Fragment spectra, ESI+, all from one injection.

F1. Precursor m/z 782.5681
86.097 39
146.981 346
184.073 999 C5H15NO4P+
185.076 67
575.505 130 C37H67O4+
576.505 42
597.485 237
598.489 95
599.493 20
721.478 278
722.479 100
723.482 42
780.551 396
782.565 132 C44H81NO8P+ (precursor)
ID: Ion formula probably C44H81NO8P+. Class: Glycerophospholipids. RT = 10.5 min

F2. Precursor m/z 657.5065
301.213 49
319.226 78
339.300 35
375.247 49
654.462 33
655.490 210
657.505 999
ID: Ion formula C39H70NaO6+; adduct and structure open. RT = 10.8 min

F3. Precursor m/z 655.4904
317.209 145 C18H30NaO3+
339.288 37 C19H40NaO3+
373.231 57
655.492 999 C39H68NaO6+ (precursor)
ID: Ion formula probably C39H68NaO6+. RT = 10.9 min

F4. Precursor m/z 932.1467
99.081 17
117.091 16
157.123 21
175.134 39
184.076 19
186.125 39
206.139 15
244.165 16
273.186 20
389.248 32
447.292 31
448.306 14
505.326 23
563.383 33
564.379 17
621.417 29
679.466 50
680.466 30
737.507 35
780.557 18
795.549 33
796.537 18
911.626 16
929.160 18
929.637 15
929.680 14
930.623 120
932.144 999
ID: Small ions: 157.123 C9H17O2+, 117.091 C6H13O2+, 99.081 C6H11O+. RT = 11.2 min

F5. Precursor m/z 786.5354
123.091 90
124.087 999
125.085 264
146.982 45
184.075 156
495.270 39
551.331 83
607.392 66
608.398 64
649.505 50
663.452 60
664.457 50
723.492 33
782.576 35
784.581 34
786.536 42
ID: Small ions: 124.087 C6H10N3+, 123.091 C7H11N2+. RT = 11.8 min

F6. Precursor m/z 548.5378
241.130 42
252.268 136 C17H34N+
253.272 42
264.269 999 C18H34N+
265.273 248
282.280 198 C18H36NO+
283.285 38
292.300 34
545.393 32
ID: Probably Cer 36:1;O2, C36H71NO3, as [M+H-H2O]+. RT = 12.1 min

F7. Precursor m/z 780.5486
86.098 41
146.981 663 C2H5NaO4P+
164.991 51 C2H7NaO5P+
184.071 145
465.232 74
575.505 307 C37H67O4+
576.502 96
597.487 663
598.489 290
599.502 67
641.510 59
721.478 608 C39H71NaO8P+ (C3H9N lost)
722.480 320
723.487 80
780.551 999 C42H80NNaO8P+ (precursor)
ID: Tentatively the lipid PC 34:2 (C42H80NO8P, [M+Na]+). RT = 12.2 min

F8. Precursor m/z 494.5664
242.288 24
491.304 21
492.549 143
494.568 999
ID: Ion formula probably C34H72N+. RT = 12.9 min

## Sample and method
Source given for the study: food metagenome
Instrument: maXis
Preparation in this study: Standard ethanol extraction; C18 reversed-phase UHPLC; Bruker maXis Impact Q-TOF, positive polarity data-dependent MS/MS.
Material: duck (breast) raw
Treatment: raw
Extract: ethanol
Method: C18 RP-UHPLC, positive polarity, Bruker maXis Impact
Dataset: GFOP - Food - Plate5 meat
